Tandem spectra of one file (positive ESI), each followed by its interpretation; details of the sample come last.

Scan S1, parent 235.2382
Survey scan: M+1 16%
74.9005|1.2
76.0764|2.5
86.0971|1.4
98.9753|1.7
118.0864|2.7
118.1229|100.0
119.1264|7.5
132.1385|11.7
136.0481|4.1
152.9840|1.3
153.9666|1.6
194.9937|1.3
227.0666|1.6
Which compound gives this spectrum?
The ion at 118.1229 would be the monomer if this is a proton-bound dimer. Small ions: 132.1385 C7H18NO+, 118.1229 C6H16NO+. Retention time: 0.8 min. CE 30.

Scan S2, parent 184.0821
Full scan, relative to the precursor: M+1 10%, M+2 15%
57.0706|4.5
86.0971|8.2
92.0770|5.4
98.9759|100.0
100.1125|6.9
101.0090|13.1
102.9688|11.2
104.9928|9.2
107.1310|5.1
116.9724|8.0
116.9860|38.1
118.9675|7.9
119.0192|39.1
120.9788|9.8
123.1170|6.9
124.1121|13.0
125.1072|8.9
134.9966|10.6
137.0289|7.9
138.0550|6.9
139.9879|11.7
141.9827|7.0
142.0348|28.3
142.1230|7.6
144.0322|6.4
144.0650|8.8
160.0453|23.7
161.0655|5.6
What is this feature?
Losses from the precursor: C3H6 to 142.0348. Retention time: 0.8 min. CE 30.

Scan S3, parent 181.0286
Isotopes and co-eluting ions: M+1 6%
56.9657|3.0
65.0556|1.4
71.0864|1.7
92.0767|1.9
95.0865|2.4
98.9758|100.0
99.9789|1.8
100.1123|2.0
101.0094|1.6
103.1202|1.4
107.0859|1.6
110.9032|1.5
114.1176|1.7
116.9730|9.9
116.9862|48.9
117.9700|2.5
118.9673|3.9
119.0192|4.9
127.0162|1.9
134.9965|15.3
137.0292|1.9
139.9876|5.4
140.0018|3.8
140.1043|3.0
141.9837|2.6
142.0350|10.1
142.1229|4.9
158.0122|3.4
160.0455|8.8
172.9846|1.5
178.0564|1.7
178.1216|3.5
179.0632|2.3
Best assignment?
Probably not a sample metabolite as such: calcium adduct ion, CaC6H9N2O2+. Retention time: 0.8 min. CE 30.

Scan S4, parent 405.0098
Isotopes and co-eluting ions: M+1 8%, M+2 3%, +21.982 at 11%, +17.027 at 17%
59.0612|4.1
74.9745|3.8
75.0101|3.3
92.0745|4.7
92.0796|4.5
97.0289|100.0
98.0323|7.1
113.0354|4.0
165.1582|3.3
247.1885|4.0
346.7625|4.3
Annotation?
[M+H]+ of C9H14N2O12P2; best candidate, uncertain: Uridine 5'-diphosphate, O=c1ccn(C2OC(COP(=O)(O)OP(=O)(O)O)C(O)C2O)c(=O)[nH]1. Class: Pyrimidine nucleotides. Retention time: 0.8 min. CE 30.
Peaks:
  97.0289 C5H5O2+
  59.0612 C2H7N2+
Possible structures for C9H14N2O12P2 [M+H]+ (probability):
  Uridine 5'-diphosphate, O=c1ccn(C2OC(COP(=O)(O)OP(=O)(O)O)C(O)C2O)c(=O)[nH]1, p=0.59
  other, p=0.41

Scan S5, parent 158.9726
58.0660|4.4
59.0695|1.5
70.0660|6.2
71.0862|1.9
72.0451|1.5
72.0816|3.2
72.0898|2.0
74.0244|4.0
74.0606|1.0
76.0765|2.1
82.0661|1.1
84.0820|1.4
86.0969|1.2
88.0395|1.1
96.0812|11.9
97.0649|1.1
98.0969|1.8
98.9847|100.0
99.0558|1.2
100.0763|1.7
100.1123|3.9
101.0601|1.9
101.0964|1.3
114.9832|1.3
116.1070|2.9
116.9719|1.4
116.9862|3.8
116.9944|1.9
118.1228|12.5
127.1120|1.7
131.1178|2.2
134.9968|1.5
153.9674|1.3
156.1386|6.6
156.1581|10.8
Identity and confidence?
No annotation. The spectrum may be mixed. Retention time: 0.9 min. CE 30.

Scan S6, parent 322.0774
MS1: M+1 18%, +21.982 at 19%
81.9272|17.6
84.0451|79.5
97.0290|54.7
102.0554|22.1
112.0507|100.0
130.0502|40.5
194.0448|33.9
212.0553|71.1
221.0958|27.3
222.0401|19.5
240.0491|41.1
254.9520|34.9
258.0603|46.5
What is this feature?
C11H16NO10+; most likely C11H15NO10 as [M+H]+. No structure assigned. Class: Carboxylic acids and derivatives. Retention time: 0.9 min. CE 30.
Peaks:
  222.0401 C10H8NO5+
  212.0553 C9H10NO5+
  194.0448 C9H8NO4+
  130.0502 C5H8NO3+
  102.0554 C4H8NO2+
  97.0290 C5H5O2+
  84.0451 C4H6NO+
Possible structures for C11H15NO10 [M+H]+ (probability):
  O=C(O)CCC(NC(=O)CC(O)(CC(=O)O)C(=O)O)C(=O)O, p=0.05
  O=C(O)CCC(NC(=O)C(O)(CC(=O)O)CC(=O)O)C(=O)O, p=0.05
  other, p=0.90

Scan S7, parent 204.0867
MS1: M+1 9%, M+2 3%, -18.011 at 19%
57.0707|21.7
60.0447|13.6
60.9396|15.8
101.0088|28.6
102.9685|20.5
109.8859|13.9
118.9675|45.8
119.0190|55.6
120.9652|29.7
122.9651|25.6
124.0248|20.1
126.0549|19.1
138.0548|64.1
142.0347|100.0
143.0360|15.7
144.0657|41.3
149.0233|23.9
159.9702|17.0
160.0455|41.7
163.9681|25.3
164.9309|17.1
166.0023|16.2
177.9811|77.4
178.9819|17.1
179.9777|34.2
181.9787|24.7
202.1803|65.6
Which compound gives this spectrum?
Ion formula C8H14NO5+; adduct and structure open. A better scan would help confirm this. Some main peaks are unassigned, so the spectrum may be mixed. Retention time: 0.8 min. CE 30.

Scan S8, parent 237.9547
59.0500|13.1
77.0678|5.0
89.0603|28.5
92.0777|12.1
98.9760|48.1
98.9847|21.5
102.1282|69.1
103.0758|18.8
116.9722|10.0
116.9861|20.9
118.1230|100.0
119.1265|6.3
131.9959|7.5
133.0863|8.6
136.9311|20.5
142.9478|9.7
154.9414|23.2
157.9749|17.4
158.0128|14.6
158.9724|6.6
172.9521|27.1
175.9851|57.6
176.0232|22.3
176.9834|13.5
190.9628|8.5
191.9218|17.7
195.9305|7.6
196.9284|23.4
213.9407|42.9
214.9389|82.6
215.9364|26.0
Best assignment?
Reads as inorganic or metal-containing ion. The spectrum may be mixed. Retention time: 0.9 min. CE 30.

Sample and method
Organism: Homo sapiens
Mass spectrometer: Thermo Q Exactive Orbitrap
Study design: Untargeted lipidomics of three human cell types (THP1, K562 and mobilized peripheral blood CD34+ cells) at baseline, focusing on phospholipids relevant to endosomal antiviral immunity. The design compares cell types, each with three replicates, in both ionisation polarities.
Strain: K562
Material: cultured cells
Genotype: IFITM3 overexpression
Run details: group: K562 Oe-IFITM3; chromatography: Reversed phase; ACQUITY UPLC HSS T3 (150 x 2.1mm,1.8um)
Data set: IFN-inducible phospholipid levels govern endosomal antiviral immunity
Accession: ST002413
